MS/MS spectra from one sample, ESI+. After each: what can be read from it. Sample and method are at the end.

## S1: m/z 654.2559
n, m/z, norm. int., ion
1, 81.0341, 4, C5H5O+
2, 121.0651, 9, C8H9O+
3, 137.0599, 100, C8H9O2+
4, 175.0755, 43, C11H11O2+
5, 187.0755, 12, C12H11O2+
6, 205.0862, 29, C12H13O3+
7, 259.0965, 5, C15H15O4+
8, 279.1016, 5, C18H15O3+
9, 311.1279, 25, C19H19O4+
10, 340.1537, 7, C20H22NO4+
11, 368.1504, 5, C21H22NO5+
12, 492.2023, 44, C28H30NO7+
Annotation: Best ion formula, uncertain: C34H40NO12+. Estimated probability 0.75. Retention 4.9 min.

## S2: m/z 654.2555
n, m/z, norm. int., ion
1, 121.0651, 7, C8H9O+
2, 137.0599, 100, C8H9O2+
3, 151.0751, 5, C9H11O2+
4, 164.0710, 8, C9H10NO2+
5, 175.0756, 41, C11H11O2+
6, 187.0765, 9, C12H11O2+
7, 205.0863, 32, C12H13O3+
8, 259.0986, 6, 
9, 279.1018, 8, C18H15O3+
10, 302.0731, 6, 
11, 311.1272, 34, C19H19O4+
12, 338.1347, 4, 
13, 340.1540, 7, C20H22NO4+
14, 368.1488, 4, C21H22NO5+
15, 492.2007, 52, C28H30NO7+
16, 592.9381, 4, 
Annotation: Best ion formula, uncertain: C34H40NO12+. Estimated probability 0.75. Retention 5.0 min.

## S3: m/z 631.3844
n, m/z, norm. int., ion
1, 85.0290, 59, C4H5O2+
2, 95.0861, 25, C7H11+
3, 107.0861, 20, C8H11+
4, 109.1016, 19, C8H13+
5, 119.0859, 27, C9H11+
6, 121.1015, 28, C9H13+
7, 127.0392, 27, C6H7O3+
8, 133.1015, 20, C10H13+
9, 135.1169, 19, C10H15+
10, 145.0497, 25, C6H9O4+
11, 145.1014, 19, C11H13+
12, 147.1166, 19, C11H15+
13, 159.1171, 24, C12H15+
14, 161.1327, 20, C12H17+
15, 163.1483, 27, C12H19+
16, 173.1328, 24, C13H17+
17, 175.1481, 33, C13H19+
18, 187.1484, 37, C14H19+
19, 189.1639, 26, C14H21+
20, 191.1431, 42, C13H19O+
21, 193.1588, 17, C13H21O+
22, 201.1638, 47, C15H21+
23, 205.1590, 25, C14H21O+
24, 213.1643, 20, C16H21+
25, 215.1792, 17, C16H23+
26, 217.1590, 22, C15H21O+
27, 219.1746, 57, C15H23O+
28, 231.1744, 17, C16H23O+
29, 233.1904, 22, C16H25O+
30, 393.3133, 17, 
31, 405.3154, 61, C29H41O+
32, 407.3316, 31, C29H43O+
33, 423.3261, 100, C29H43O2+
34, 425.3428, 17, C29H45O2+
35, 451.3207, 27, C30H43O3+
36, 469.3313, 44, C30H45O4+
Annotation: C36H55O9+; most likely C36H54O9 as [M+H]+. No structure assigned. Class: Prenol lipids. Estimated probability 0.75. Retention 5.0 min.

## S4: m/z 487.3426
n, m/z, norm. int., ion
1, 81.0705, 19, C6H9+
2, 85.0524, 22, 
3, 95.0856, 22, C7H11+
4, 107.0862, 24, C8H11+
5, 121.1015, 27, C9H13+
6, 145.1015, 20, C11H13+
7, 159.1163, 34, C12H15+
8, 161.1325, 32, C12H17+
9, 173.1326, 30, C13H17+
10, 175.1489, 29, C13H19+
11, 177.1636, 26, C13H21+
12, 187.1484, 68, C14H19+
13, 189.1633, 26, C14H21+
14, 199.1481, 37, C15H19+
15, 201.1633, 45, C15H21+
16, 203.1440, 38, C14H19O+
17, 205.1595, 99, C14H21O+
18, 219.1746, 56, C15H23O+
19, 221.1531, 26, C14H21O2+
20, 231.1746, 28, C16H23O+
21, 265.0515, 100, 
22, 283.0636, 69, 
23, 307.0641, 24, 
24, 325.0731, 71, 
25, 405.3140, 29, C29H41O+ (CH6O4 lost)
26, 423.3264, 60, C29H43O2+ (CH2O2 + H2O lost)
27, 451.3196, 41, C30H43O3+ (2 H2O lost)
28, 469.3310, 40, C30H45O4+ (H2O lost)
Annotation: C30H47O5+; most likely C30H46O5 as [M+H]+. No structure assigned. Class: Prenol lipids. Estimated probability 0.87. Retention 5.0 min.
Candidates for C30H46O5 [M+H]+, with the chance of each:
  2alpha,19alpha-Dihydroxy-3-oxo-urs-12-en-28-oic acid, CC1CCC2(C(=O)O)CCC3(C)C(=CCC4C5(C)CC(O)C(=O)C(C)(C)C5CCC43C)C2C1(C)O: 16%
  23-Aldehydepomolic acid, CC1CCC2(C(=O)O)CCC3(C)C(=CCC4C5(C)CCC(O)C(C)(C=O)C5CCC43C)C2C1(C)O: 9%
  Quillaic acid, CC1(C)CCC2(C(=O)O)C(O)CC3(C)C(=CCC4C5(C)CCC(O)C(C)(C=O)C5CCC43C)C2C1: 9%
  (2xi,20beta)-2,20-Dihydroxy-3-oxo-12-ursen-28-oic acid, CC1C2C3=CCC4C5(C)CC(O)C(=O)C(C)(C)C5CCC4(C)C3(C)CCC2(C(=O)O)CCC1(C)O: 4%
  CC1(C)CCC2(C(=O)O)CCC3(C)C(=CCC4C5(C)CCC(O)C(C)(C)C5C(=O)CC43C)C2C1O: 4%
  none of these: 58%

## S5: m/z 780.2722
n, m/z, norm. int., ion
1, 125.0603, 4, C7H9O2+
2, 143.0704, 8, C7H11O3+
3, 173.0962, 7, C12H13O+
4, 187.1118, 9, C13H15O+
5, 191.1063, 5, C12H15O2+
6, 205.1223, 14, C13H17O2+
7, 206.0449, 100, C10H8NO4+
8, 215.1068, 17, C14H15O2+
9, 233.1179, 15, C14H17O3+
10, 333.7949, 4, 
11, 618.2187, 24, C30H36NO13+
Annotation: Best ion formula, uncertain: C36H46NO18+. A better scan would help confirm this. Estimated probability 0.75. Retention 5.0 min.

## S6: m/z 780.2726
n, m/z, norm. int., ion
1, 97.0652, 6, C6H9O+
2, 125.0598, 6, C7H9O2+
3, 143.0704, 7, C7H11O3+
4, 173.0962, 6, C12H13O+
5, 187.1122, 8, C13H15O+
6, 205.1217, 12, C13H17O2+
7, 206.0449, 100, C10H8NO4+
8, 215.1067, 17, C14H15O2+
9, 233.1180, 13, C14H17O3+
10, 251.1278, 6, C14H19O4+
11, 618.2190, 31, C30H36NO13+
Annotation: Best ion formula, uncertain: C36H46NO18+. A better scan would help confirm this. Estimated probability 0.72. Retention 5.0 min.

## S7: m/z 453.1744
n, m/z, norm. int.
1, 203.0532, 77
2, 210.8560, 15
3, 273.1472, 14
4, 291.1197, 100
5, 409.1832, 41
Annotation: Tentative formulas, best first: C20H30NaO10+ (score 0.16, explains 88%). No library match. Retention 5.1 min.

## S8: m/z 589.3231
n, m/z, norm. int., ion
1, 57.0809, 6, 
2, 69.0707, 59, C5H9+
3, 81.0703, 17, C6H9+
4, 85.0291, 38, C4H5O2+
5, 85.0652, 10, C5H9O+
6, 93.0703, 12, C7H9+
7, 95.0861, 19, C7H11+
8, 99.0809, 11, C6H11O+
9, 105.0188, 17, C3H5O4+
10, 105.0699, 17, C8H9+
11, 107.0867, 10, 
12, 109.0288, 19, C6H5O2+
13, 109.1018, 11, C8H13+
14, 111.1171, 49, C8H15+
15, 119.0854, 28, C9H11+
16, 121.1013, 37, C9H13+
17, 127.0395, 36, C6H7O3+
18, 133.1014, 100, C10H13+
19, 137.1316, 8, C10H17+
20, 139.1115, 44, C9H15O+
21, 145.0497, 20, C6H9O4+
22, 145.1017, 15, C11H13+
23, 147.1167, 16, C11H15+
24, 149.1326, 27, C11H17+
25, 175.1115, 17, C12H15O+
26, 177.1630, 9, C13H21+
27, 221.0229, 8, 
28, 275.2368, 21, C19H31O+
29, 285.6896, 8, 
30, 287.2350, 13, 
31, 305.2477, 31, C20H33O2+
32, 323.2579, 24, C20H35O3+
33, 341.2674, 21, C20H37O4+
34, 370.2797, 8, 
35, 470.3510, 8, 
36, 553.2859, 9, 
Annotation: C29H49O12+; most likely C29H48O12 as [M+H]+. No structure assigned. Estimated probability 0.76. Retention 5.2 min.

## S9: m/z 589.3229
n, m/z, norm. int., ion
1, 69.0343, 9, C4H5O+
2, 69.0707, 45, C5H9+
3, 81.0704, 18, C6H9+
4, 83.0668, 10, 
5, 85.0289, 39, C4H5O2+
6, 93.0701, 11, C7H9+
7, 95.0862, 22, C7H11+
8, 97.0288, 12, C5H5O2+
9, 99.0447, 10, C5H7O2+
10, 99.0810, 13, C6H11O+
11, 105.0185, 18, C3H5O4+
12, 107.0859, 12, C8H11+
13, 109.0287, 15, C6H5O2+
14, 109.1017, 23, C8H13+
15, 111.1171, 56, C8H15+
16, 119.0858, 28, C9H11+
17, 121.1015, 47, C9H13+
18, 123.1168, 13, C9H15+
19, 127.0391, 52, C6H7O3+
20, 133.1013, 100, C10H13+
21, 135.1168, 10, C10H15+
22, 137.1328, 9, C10H17+
23, 139.1120, 60, C9H15O+
24, 145.0496, 12, C6H9O4+
25, 145.1012, 15, C11H13+
26, 149.1326, 26, C11H17+
27, 157.1221, 17, C9H17O2+
28, 159.0291, 22, C6H7O5+
29, 159.1167, 26, C12H15+
30, 175.1118, 27, C12H15O+
31, 211.1681, 10, 
32, 275.2369, 32, C19H31O+
33, 287.2371, 29, C20H31O+
34, 305.2482, 32, C20H33O2+
35, 323.2579, 21, C20H35O3+
36, 341.2706, 18, C20H37O4+
Annotation: C29H49O12+; most likely C29H48O12 as [M+H]+. No structure assigned. Estimated probability 0.77. Retention 5.2 min.

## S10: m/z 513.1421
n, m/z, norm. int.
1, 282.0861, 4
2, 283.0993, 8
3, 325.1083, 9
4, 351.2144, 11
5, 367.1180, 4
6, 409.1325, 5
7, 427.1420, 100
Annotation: Best ion formula, uncertain: C26H25O11+. A better scan would help confirm this. Retention 5.2 min.

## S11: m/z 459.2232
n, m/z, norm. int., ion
1, 95.0861, 6, C7H11+
2, 109.1015, 31, C8H13+
3, 119.0858, 17, C9H11+
4, 133.1013, 7, C10H13+
5, 135.1170, 48, C10H15+
6, 137.0963, 7, C9H13O+
7, 151.1483, 4, C11H19+
8, 175.1482, 32, C13H19+
9, 193.1589, 51, C13H21O+
10, 211.1693, 100, C13H23O2+
Annotation: Tentatively CC1=CC(=O)CC(C)(C)C1CCC(C)OC1OC(COC(=O)CC(=O)O)C(O)C(O)C1O or a related isomer (C22H34O10, [M+H]+). Class: Fatty Acyls. Estimated probability 0.70. Retention 5.2 min.
Candidates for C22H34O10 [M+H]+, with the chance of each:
  CC1=CC(=O)CC(C)(C)C1CCC(C)OC1OC(COC(=O)CC(=O)O)C(O)C(O)C1O: 70%
  none of these: 30%

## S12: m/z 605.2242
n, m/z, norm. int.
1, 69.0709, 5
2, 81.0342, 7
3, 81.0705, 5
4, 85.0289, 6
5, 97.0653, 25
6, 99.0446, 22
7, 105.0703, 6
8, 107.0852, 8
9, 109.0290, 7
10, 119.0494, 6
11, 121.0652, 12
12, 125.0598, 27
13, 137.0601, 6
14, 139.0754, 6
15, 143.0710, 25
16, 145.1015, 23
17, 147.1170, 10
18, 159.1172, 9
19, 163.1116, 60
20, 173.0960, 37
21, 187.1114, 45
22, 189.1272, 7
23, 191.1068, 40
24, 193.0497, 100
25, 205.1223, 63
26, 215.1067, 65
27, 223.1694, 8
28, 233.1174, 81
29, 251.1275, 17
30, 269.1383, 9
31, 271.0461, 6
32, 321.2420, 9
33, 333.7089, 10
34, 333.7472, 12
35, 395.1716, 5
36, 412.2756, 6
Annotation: By mass alone: 159.1172 C12H15+, 147.1170 C11H15+, 145.1015 C11H13+, 143.0710 C7H11O3+, 125.0598 C7H9O2+, 121.0652 C8H9O+, 109.0290 C6H5O2+, 107.0852 C8H11+, 105.0703 C8H9+, 99.0446 C5H7O2+, 97.0653 C6H9O+, 85.0289 C4H5O2+, 81.0705 C6H9+, 81.0342 C5H5O+. Tentative formulas, best first: C30H37O13+ (score 0.46, explains 94%). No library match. Retention 5.2 min.

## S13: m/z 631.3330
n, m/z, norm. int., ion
1, 124.8764, 2, 
2, 190.9641, 2, 
3, 245.0632, 5, C8H14NaO7+
4, 289.0533, 26, C9H14NaO9+
5, 365.2663, 20, C20H38NaO4+
6, 383.2766, 14, C20H40NaO5+
7, 467.0671, 2, 
8, 545.3282, 6, C26H50NaO10+ (C3H2O3 lost)
9, 587.3400, 33, C28H52NaO11+ (CO2 lost)
10, 613.3198, 3, C29H50NaO12+ (H2O lost)
11, 631.3307, 100, C29H52NaO13+ precursor
Annotation: C29H52NaO13+; most likely C29H52O13 as [M+Na]+. No structure assigned. Estimated probability 0.74. Retention 5.2 min.

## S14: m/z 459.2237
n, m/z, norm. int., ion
1, 95.0861, 10, C7H11+
2, 109.1016, 32, C8H13+
3, 119.0857, 18, C9H11+
4, 127.0390, 6, C6H7O3+
5, 133.1015, 12, C10H13+
6, 135.1171, 49, C10H15+
7, 137.0964, 7, C9H13O+
8, 165.0909, 11, C10H13O2+
9, 175.1483, 42, C13H19+
10, 193.1588, 50, C13H21O+
11, 211.1693, 100, C13H23O2+
12, 345.2299, 5, 
13, 459.2193, 7, C22H35O10+ precursor
Annotation: Tentatively CC1=CC(=O)CC(C)(C)C1CCC(C)OC1OC(COC(=O)CC(=O)O)C(O)C(O)C1O or a related isomer (C22H34O10, [M+H]+). Class: Fatty Acyls. Estimated probability 0.69. Retention 5.2 min.
Candidates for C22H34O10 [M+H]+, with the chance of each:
  CC1=CC(=O)CC(C)(C)C1CCC(C)OC1OC(COC(=O)CC(=O)O)C(O)C(O)C1O: 69%
  none of these: 31%

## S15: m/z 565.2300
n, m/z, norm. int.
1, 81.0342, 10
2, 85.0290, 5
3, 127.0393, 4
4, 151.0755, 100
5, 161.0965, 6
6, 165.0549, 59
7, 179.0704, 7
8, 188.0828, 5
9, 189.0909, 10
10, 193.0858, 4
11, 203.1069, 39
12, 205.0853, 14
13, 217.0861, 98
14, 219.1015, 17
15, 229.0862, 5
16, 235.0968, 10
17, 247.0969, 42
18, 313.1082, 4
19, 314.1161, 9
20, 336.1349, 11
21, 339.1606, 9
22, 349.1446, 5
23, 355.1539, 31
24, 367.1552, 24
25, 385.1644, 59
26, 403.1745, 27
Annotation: By mass alone: 81.0342 C5H5O+. Tentative formulas, best first: C28H37O12+ (score 0.35, explains 98%). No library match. Retention 5.3 min.

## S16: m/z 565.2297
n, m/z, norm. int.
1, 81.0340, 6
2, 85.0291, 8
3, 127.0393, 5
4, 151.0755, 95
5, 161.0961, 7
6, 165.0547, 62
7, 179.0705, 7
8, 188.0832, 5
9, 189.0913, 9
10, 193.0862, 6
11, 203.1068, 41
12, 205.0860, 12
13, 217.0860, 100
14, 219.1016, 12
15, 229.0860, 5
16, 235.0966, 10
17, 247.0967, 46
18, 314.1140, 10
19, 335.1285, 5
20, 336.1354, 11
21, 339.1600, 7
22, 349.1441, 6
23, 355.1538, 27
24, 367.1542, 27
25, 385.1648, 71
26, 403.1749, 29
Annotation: Losses from the precursor: C6H12O6 to 385.1648. By mass alone: 85.0291 C4H5O2+, 81.0340 C5H5O+. Tentative formulas, best first: C28H37O12+ (score 0.42, explains 100%). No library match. Retention 5.3 min.

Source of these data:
Source: Hibiscus sabdariffa
Instrument: Orbitrap Fusion
This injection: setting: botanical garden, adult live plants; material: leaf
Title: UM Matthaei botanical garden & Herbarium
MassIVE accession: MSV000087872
